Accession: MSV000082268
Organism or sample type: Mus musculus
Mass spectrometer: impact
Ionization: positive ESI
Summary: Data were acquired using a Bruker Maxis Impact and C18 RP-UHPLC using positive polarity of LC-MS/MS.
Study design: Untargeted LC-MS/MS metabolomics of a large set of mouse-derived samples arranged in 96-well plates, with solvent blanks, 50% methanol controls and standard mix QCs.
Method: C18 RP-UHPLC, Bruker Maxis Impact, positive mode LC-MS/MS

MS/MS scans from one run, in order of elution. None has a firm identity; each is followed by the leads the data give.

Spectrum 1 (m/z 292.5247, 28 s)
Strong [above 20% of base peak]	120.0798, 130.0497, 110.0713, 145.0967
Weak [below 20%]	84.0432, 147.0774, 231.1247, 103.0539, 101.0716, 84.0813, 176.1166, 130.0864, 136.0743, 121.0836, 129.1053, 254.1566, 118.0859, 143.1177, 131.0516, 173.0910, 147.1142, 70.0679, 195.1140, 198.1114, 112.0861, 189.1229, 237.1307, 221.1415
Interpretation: Small ions: 84.0813 C5H10N+.

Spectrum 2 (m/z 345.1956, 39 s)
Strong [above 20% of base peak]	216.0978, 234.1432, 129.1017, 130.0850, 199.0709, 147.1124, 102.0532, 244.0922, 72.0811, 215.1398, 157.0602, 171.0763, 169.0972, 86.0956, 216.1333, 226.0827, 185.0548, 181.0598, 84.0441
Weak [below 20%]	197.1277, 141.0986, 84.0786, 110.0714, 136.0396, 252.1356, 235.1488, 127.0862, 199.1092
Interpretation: Small ions: 102.0532 C4H8NO2+, 86.0956 C5H12N+, 84.0441 C4H6NO+, 72.0811 C4H10N+.

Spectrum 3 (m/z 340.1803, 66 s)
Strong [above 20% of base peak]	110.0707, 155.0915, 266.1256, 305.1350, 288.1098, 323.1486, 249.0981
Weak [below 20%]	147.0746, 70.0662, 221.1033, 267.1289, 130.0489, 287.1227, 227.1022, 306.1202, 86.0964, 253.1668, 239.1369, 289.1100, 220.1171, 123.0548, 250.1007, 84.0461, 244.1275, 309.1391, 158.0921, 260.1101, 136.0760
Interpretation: Reads as metal adduct ion. Estimated probability 0.62.

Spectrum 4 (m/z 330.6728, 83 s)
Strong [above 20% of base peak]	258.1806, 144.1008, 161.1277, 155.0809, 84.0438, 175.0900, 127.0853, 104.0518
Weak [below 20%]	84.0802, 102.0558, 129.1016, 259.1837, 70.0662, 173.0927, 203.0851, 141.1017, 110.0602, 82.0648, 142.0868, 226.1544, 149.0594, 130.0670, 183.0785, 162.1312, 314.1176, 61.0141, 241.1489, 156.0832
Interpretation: Small ions: 102.0558 C4H8NO2+, 84.0802 C5H10N+, 70.0662 C4H8N+.

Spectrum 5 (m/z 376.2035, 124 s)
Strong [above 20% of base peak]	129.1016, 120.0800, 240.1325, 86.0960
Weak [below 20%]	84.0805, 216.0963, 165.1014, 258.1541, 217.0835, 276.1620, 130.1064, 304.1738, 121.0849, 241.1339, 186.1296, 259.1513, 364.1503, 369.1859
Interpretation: Small ions: 86.0960 C5H12N+, 84.0805 C5H10N+.

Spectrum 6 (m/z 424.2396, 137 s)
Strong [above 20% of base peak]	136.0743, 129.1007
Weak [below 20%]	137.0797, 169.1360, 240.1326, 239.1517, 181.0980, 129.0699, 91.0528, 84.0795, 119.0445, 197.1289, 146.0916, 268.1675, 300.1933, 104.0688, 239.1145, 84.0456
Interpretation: Small ions: 129.0699 C10H9+, 104.0688 C4H10NO2+, 84.0795 C5H10N+.

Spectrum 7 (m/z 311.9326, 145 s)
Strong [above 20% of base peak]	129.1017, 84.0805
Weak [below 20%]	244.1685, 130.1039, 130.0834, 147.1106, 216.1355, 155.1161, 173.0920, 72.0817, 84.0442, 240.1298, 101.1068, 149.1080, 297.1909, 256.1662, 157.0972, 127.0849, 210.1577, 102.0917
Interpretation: Small ions: 84.0805 C5H10N+, 84.0442 C4H6NO+, 72.0817 C4H10N+.

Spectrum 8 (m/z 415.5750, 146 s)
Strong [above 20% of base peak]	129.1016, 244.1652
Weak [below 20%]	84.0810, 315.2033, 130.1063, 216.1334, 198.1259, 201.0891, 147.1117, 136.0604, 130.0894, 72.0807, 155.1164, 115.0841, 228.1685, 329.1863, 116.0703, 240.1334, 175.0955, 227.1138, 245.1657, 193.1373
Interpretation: Small ions: 116.0703 C5H10NO2+, 84.0810 C5H10N+, 72.0807 C4H10N+.

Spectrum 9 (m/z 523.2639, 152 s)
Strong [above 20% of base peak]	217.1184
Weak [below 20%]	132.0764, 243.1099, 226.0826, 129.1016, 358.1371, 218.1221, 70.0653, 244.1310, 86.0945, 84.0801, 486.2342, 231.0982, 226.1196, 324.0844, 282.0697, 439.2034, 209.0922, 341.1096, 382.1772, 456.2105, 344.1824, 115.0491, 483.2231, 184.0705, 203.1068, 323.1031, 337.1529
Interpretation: Small ions: 86.0945 C5H12N+, 84.0801 C5H10N+, 70.0653 C4H8N+.

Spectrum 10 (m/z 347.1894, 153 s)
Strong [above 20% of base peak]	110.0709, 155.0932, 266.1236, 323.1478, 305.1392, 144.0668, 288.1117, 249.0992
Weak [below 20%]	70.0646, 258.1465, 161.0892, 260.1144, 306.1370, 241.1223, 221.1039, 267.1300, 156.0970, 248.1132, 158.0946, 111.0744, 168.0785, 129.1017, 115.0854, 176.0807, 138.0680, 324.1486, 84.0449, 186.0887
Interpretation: Losses from the precursor: C3H6 to 305.1392. Small ions: 115.0854 C5H11N2O+, 84.0449 C4H6NO+, 70.0646 C4H8N+.

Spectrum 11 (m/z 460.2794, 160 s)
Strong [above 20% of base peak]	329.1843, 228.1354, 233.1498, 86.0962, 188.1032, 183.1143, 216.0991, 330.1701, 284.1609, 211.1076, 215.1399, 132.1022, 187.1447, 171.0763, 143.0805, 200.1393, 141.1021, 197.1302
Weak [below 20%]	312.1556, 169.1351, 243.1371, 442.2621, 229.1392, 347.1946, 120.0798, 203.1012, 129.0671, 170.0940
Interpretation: [M+H]+ of C20H37N5O7; a weak lead is CCC(C)C(NC(=O)C(NC(=O)C(CC(N)=O)NC(=O)C(N)CC(C)C)C(C)O)C(=O)O or something close to it. Class: Polypeptides. Estimated probability 0.51.
Peaks: m/z 86.0962 C5H12N+; m/z 120.0798 C8H10N+; m/z 132.1022 C6H14NO2+; m/z 141.1021 C7H13N2O+; m/z 143.0805 C6H11N2O2+; m/z 170.0940 C12H12N+; m/z 171.0763 C7H11N2O3+; m/z 183.1143 C14H15+; m/z 187.1447 C9H19N2O2+; m/z 188.1032 C7H14N3O3+; m/z 197.1302 C15H17+; m/z 200.1393 C9H18N3O2+; m/z 203.1012 C8H15N2O4+; m/z 211.1076 C10H15N2O3+; m/z 215.1399 C10H19N2O3+; m/z 233.1498 C10H21N2O4+; m/z 243.1371 C16H19O2+; m/z 329.1843 C19H25N2O3+; m/z 347.1946 C19H27N2O4+; m/z 442.2621 C20H36N5O6+ (H2O lost)
Candidates for C20H37N5O7 [M+H]+, with the chance of each: CCC(C)C(NC(=O)C(NC(=O)C(CC(N)=O)NC(=O)C(N)CC(C)C)C(C)O)C(=O)O 0.14; CC(C)CC(N)C(=O)NC(CC(N)=O)C(=O)NC(C(=O)NC(CC(C)C)C(=O)O)C(C)O (in silico) 0.04; other 0.82

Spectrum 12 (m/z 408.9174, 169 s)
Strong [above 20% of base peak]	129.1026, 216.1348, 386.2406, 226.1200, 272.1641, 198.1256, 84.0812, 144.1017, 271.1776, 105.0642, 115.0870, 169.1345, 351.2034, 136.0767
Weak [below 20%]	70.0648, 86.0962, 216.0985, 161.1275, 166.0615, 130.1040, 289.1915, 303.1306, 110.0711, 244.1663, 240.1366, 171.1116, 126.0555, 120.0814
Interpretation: Small ions: 169.1345 C9H17N2O+, 126.0555 C6H8NO2+, 115.0870 C5H11N2O+, 105.0642 C3H9N2O2+, 86.0962 C5H12N+, 84.0812 C5H10N+, 70.0648 C4H8N+.

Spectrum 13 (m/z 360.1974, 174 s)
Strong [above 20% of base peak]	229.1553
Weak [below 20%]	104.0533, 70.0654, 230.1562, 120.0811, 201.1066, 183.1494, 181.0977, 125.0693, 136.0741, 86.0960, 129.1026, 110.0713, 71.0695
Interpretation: Ion C16H30N3O4S+, likely [M+H]+ of C16H29N3O4S; structure open. Estimated probability 0.91.
Peaks: m/z 70.0654 C4H8N+; m/z 104.0533 C4H10NS+; m/z 120.0811 C8H10N+; m/z 125.0693 C6H9N2O+; m/z 136.0741 C8H10NO+; m/z 181.0977 C9H13N2O2+; m/z 183.1494 C10H19N2O+; m/z 201.1066 C9H17N2OS+; m/z 229.1553 C11H21N2O3+
Candidates for C16H29N3O4S [M+H]+, with the chance of each: Met-Pro-Ile, CCC(C)C(NC(=O)C1CCCN1C(=O)C(N)CCSC)C(=O)O 0.26; Met-Pro-Leu, CSCCC(N)C(=O)N1CCCC1C(=O)NC(CC(C)C)C(=O)O 0.21; other 0.53

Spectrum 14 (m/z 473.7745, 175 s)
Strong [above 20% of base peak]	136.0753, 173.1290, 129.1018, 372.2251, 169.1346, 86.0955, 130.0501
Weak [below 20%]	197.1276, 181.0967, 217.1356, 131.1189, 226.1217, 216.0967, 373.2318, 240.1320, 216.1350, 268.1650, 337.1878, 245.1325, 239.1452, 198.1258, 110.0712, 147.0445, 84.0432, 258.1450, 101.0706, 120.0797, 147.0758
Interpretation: Small ions: 131.1189 C6H15N2O+, 101.0706 C4H9N2O+, 86.0955 C5H12N+.

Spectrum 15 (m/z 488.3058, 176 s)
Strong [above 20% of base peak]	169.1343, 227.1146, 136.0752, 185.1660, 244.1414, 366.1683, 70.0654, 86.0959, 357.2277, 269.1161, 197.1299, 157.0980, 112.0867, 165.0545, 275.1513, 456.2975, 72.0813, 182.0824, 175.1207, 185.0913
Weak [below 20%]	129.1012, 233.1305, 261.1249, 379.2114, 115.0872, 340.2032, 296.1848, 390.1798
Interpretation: Best ion formula, uncertain: C22H42N5O7+. This spectrum alone may not be enough to confirm it. Estimated probability 0.59.
Peaks: m/z 70.0654 C4H8N+; m/z 72.0813 C4H10N+; m/z 86.0959 C5H12N+; m/z 112.0867 C5H10N3+; m/z 115.0872 C5H11N2O+; m/z 129.1012 C6H13N2O+; m/z 136.0752 C8H10NO+; m/z 157.0980 C7H13N2O2+; m/z 165.0545 C9H9O3+; m/z 169.1343 C9H17N2O+; m/z 175.1207 C11H15N2+; m/z 185.0913 C8H13N2O3+; m/z 197.1299 C15H17+; m/z 233.1305 C18H17+; m/z 296.1848 C16H26NO4+
